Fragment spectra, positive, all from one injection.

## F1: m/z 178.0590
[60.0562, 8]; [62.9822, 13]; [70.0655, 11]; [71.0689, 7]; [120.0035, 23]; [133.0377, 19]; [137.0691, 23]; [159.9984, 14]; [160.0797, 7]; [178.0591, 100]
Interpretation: Composition C6H9N3NaO2+; not identified further. Another ion of the same compound would help confirm this. Eluted at 0.6 min.

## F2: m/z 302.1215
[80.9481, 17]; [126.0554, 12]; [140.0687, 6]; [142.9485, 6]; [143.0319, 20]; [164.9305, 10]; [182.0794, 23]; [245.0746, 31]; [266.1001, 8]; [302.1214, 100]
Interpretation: Ion formula probably C11H21NNaO7+. Eluted at 0.7 min.
Peaks: m/z 126.0554 C6H8NO2+; m/z 140.0687 C5H11NNaO2+; m/z 143.0319 C4H8NaO4+; m/z 182.0794 C7H13NNaO3+; m/z 302.1214 C11H21NNaO7+ (precursor)

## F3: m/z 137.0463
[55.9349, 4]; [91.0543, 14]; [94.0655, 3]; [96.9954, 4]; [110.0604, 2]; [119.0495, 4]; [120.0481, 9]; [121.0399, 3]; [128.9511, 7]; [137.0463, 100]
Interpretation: Ion formula probably C5H5N4O+. The call may need more than this one scan. Eluted at 1.0 min.

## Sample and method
Species: Rattus norvegicus
Instrument: Q Exactive
Sample metadata: sex: male
Title: Nicotine Feeding Response Metabolomics
